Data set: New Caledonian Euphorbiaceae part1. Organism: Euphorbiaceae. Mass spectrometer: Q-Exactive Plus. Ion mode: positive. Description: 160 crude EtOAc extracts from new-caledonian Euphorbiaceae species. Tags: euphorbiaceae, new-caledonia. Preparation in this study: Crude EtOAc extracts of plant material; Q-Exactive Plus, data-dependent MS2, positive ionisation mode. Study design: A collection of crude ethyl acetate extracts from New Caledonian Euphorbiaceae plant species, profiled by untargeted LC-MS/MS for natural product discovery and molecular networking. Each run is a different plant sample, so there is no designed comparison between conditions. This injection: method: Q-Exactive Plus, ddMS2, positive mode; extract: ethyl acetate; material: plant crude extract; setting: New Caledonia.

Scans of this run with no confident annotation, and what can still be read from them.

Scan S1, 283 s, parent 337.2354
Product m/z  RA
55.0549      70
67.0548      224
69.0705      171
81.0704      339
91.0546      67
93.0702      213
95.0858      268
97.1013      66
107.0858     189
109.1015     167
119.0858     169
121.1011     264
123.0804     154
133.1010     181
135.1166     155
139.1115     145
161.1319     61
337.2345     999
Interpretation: Low-mass fragments fit 123.0804 C8H11O+, 119.0858 C9H11+, 109.1015 C8H13+, 107.0858 C8H11+, 97.1013 C7H13+, 95.0858 C7H11+, 93.0702 C7H9+, 91.0546 C7H7+, 81.0704 C6H9+, 69.0705 C5H9+, 67.0548 C5H7+, 55.0549 C4H7+.

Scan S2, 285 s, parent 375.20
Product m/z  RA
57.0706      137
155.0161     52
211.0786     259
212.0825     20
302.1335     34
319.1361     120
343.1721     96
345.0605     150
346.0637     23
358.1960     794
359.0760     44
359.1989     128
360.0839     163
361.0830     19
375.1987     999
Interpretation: Low-mass fragments fit 57.0706 C4H9+.

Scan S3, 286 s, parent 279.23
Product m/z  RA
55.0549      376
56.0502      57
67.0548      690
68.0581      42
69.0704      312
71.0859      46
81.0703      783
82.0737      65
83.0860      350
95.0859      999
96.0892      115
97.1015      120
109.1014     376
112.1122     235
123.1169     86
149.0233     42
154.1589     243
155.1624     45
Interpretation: Low-mass fragments fit 97.1015 C7H13+, 83.0860 C6H11+, 69.0704 C5H9+, 67.0548 C5H7+, 56.0502 C3H6N+, 55.0549 C4H7+.

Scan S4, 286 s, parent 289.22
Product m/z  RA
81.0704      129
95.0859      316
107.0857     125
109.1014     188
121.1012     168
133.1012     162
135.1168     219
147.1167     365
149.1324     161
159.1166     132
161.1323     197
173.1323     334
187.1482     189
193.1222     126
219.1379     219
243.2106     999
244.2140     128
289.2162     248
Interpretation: Low-mass fragments fit 81.0704 C6H9+.

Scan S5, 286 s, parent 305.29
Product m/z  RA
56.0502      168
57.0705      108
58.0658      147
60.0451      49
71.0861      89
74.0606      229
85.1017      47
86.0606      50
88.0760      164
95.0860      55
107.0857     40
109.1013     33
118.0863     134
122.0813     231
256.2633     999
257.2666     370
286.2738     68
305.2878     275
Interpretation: Low-mass fragments fit 118.0863 C5H12NO2+, 95.0860 C7H11+, 88.0760 C4H10NO+, 86.0606 C4H8NO+, 74.0606 C3H8NO+, 71.0861 C5H11+, 58.0658 C3H8N+, 57.0705 C4H9+, 56.0502 C3H6N+.

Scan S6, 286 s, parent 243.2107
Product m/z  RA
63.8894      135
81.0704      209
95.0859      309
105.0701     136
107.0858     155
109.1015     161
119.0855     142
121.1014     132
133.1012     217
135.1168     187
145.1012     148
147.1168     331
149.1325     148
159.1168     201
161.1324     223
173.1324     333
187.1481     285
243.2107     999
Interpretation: Low-mass fragments fit 173.1324 C13H17+, 161.1324 C12H17+, 159.1168 C12H15+, 149.1325 C11H17+, 145.1012 C11H13+, 119.0855 C9H11+, 109.1015 C8H13+, 107.0858 C8H11+, 105.0701 C8H9+, 95.0859 C7H11+, 81.0704 C6H9+.

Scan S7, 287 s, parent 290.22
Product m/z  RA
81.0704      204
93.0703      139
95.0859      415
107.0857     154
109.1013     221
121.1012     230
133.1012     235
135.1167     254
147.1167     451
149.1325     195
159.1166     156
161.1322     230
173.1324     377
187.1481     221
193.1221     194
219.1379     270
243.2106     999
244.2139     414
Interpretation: Best ion formula, uncertain: C19H29O2+. The selected precursor is its M+1 isotope peak. Confidence 0.69.

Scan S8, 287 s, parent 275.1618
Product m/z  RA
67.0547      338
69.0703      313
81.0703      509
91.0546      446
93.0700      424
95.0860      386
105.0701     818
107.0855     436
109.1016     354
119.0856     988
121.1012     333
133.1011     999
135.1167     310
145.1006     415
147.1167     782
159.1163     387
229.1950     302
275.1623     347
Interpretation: Low-mass fragments fit 119.0856 C9H11+, 109.1016 C8H13+, 107.0855 C8H11+, 105.0701 C8H9+, 95.0860 C7H11+, 93.0700 C7H9+, 91.0546 C7H7+, 81.0703 C6H9+, 69.0703 C5H9+, 67.0547 C5H7+.

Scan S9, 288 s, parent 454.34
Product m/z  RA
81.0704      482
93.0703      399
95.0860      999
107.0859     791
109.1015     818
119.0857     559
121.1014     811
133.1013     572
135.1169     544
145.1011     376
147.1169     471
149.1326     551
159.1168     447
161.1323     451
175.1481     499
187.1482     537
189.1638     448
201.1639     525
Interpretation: Ion formula C30H45O3+; adduct and structure open. The selected precursor is its M+1 isotope peak. Confidence 0.92.

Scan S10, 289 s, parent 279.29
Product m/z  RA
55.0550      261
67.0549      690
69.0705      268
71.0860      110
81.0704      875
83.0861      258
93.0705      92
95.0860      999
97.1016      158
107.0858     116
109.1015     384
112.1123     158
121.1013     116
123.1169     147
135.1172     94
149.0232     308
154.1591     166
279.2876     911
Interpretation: Low-mass fragments fit 71.0860 C5H11+, 69.0705 C5H9+, 67.0549 C5H7+, 55.0550 C4H7+.

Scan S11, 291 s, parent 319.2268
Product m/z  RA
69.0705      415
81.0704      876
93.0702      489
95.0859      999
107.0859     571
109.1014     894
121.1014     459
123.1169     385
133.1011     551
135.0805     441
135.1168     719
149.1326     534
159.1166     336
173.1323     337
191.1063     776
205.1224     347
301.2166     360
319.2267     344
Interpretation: Low-mass fragments fit 173.1323 C13H17+, 159.1166 C12H15+, 149.1326 C11H17+, 135.0805 C9H11O+, 109.1014 C8H13+, 107.0859 C8H11+, 95.0859 C7H11+, 93.0702 C7H9+, 81.0704 C6H9+, 69.0705 C5H9+.

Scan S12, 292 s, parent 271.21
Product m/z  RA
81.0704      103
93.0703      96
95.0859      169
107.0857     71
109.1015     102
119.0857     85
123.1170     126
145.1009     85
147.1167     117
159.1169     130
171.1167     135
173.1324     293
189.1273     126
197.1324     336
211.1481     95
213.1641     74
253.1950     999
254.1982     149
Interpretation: Low-mass fragments fit 109.1015 C8H13+, 95.0859 C7H11+, 81.0704 C6H9+.

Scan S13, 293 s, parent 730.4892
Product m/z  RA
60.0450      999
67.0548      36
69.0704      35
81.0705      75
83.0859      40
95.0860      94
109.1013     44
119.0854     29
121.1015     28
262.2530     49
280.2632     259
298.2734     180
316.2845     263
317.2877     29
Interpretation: Low-mass fragments fit 95.0860 C7H11+, 81.0705 C6H9+, 60.0450 C2H6NO+.

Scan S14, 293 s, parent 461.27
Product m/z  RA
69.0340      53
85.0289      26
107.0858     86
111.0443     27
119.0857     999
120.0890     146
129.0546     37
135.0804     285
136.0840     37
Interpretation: Low-mass fragments fit 135.0804 C9H11O+, 119.0857 C9H11+, 107.0858 C8H11+, 69.0340 C4H5O+.

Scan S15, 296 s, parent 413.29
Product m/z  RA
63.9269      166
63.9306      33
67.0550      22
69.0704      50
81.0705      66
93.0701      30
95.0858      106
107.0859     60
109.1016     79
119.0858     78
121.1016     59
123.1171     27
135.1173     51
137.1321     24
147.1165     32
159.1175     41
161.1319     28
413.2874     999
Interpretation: Low-mass fragments fit 159.1175 C12H15+, 137.1321 C10H17+, 119.0858 C9H11+, 109.1016 C8H13+, 107.0859 C8H11+, 95.0858 C7H11+, 93.0701 C7H9+, 81.0705 C6H9+, 69.0704 C5H9+, 67.0550 C5H7+.

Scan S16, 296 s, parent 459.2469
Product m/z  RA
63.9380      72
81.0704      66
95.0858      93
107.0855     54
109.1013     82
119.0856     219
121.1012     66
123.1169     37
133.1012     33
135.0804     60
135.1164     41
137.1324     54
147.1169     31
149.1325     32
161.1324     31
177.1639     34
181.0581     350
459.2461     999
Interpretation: Low-mass fragments fit 161.1324 C12H17+, 149.1325 C11H17+, 137.1324 C10H17+, 135.0804 C9H11O+, 119.0856 C9H11+, 109.1013 C8H13+, 107.0855 C8H11+, 95.0858 C7H11+, 81.0704 C6H9+.

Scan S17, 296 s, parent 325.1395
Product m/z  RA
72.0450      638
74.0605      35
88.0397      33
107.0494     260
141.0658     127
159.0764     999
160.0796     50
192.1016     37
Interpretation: Low-mass fragments fit 159.0764 C6H11N2O3+, 141.0658 C6H9N2O2+, 107.0494 C7H7O+, 72.0450 C3H6NO+.

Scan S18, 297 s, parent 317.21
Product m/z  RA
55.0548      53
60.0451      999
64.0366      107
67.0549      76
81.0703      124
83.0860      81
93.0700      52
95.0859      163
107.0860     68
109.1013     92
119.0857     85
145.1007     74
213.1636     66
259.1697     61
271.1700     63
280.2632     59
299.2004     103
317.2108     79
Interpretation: Low-mass fragments fit 145.1007 C11H13+, 119.0857 C9H11+, 109.1013 C8H13+, 107.0860 C8H11+, 95.0859 C7H11+, 93.0700 C7H9+, 83.0860 C6H11+, 81.0703 C6H9+, 67.0549 C5H7+, 60.0451 C2H6NO+, 55.0548 C4H7+.

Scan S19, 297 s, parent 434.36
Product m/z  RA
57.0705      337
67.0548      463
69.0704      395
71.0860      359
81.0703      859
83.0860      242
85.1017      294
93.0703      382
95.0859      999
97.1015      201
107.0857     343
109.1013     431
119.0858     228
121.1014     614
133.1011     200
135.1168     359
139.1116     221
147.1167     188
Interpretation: Low-mass fragments fit 119.0858 C9H11+, 109.1013 C8H13+, 107.0857 C8H11+, 97.1015 C7H13+, 95.0859 C7H11+, 93.0703 C7H9+, 85.1017 C6H13+, 83.0860 C6H11+, 81.0703 C6H9+, 71.0860 C5H11+, 69.0704 C5H9+, 67.0548 C5H7+, 57.0705 C4H9+.

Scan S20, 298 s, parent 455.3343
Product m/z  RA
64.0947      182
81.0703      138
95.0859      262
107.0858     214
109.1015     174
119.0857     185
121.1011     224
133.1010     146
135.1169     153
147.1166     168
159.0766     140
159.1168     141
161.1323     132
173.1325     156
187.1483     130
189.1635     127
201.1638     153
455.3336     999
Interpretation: Low-mass fragments fit 173.1325 C13H17+, 161.1323 C12H17+, 159.1168 C12H15+, 159.0766 C6H11N2O3+, 119.0857 C9H11+, 109.1015 C8H13+, 107.0858 C8H11+, 95.0859 C7H11+, 81.0703 C6H9+.

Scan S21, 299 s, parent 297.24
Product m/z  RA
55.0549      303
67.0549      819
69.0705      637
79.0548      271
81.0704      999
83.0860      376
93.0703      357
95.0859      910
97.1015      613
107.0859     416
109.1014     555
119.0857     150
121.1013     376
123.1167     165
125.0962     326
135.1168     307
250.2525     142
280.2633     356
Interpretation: Low-mass fragments fit 97.1015 C7H13+, 95.0859 C7H11+, 93.0703 C7H9+, 83.0860 C6H11+, 81.0704 C6H9+, 79.0548 C6H7+, 69.0705 C5H9+, 67.0549 C5H7+, 55.0549 C4H7+.

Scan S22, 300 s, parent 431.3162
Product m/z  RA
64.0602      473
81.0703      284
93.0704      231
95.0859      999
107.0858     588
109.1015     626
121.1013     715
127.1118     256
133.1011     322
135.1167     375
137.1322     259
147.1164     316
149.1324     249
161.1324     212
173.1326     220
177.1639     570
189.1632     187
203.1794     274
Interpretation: Low-mass fragments fit 173.1326 C13H17+, 161.1324 C12H17+, 149.1324 C11H17+, 137.1322 C10H17+, 127.1118 C8H15O+, 109.1015 C8H13+, 107.0858 C8H11+, 95.0859 C7H11+, 93.0704 C7H9+, 81.0703 C6H9+.

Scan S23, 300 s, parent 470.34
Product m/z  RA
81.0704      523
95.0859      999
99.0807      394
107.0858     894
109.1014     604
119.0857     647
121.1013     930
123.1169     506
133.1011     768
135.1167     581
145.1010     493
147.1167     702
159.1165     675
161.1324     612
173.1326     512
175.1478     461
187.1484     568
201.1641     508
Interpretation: Low-mass fragments fit 173.1326 C13H17+, 161.1324 C12H17+, 159.1165 C12H15+, 145.1010 C11H13+, 119.0857 C9H11+, 109.1014 C8H13+, 107.0858 C8H11+, 99.0807 C6H11O+, 95.0859 C7H11+, 81.0704 C6H9+.

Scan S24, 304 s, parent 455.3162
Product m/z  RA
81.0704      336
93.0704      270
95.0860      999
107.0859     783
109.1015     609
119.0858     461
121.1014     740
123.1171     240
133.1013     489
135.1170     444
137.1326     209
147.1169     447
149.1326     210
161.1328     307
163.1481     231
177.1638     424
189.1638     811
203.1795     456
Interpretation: Low-mass fragments fit 163.1481 C12H19+, 161.1328 C12H17+, 149.1326 C11H17+, 137.1326 C10H17+, 119.0858 C9H11+, 109.1015 C8H13+, 107.0859 C8H11+, 95.0860 C7H11+, 93.0704 C7H9+, 81.0704 C6H9+. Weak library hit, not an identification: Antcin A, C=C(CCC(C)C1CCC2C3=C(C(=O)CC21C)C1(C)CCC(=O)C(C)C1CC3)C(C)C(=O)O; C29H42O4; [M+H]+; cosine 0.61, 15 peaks.

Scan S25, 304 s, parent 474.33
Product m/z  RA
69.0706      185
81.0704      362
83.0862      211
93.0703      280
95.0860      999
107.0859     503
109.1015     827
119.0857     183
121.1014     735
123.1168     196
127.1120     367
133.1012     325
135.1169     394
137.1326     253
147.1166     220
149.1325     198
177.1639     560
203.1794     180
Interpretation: Ion formula C29H45O5+; adduct and structure open. The selected precursor is its M+1 isotope peak. Confidence 0.94.
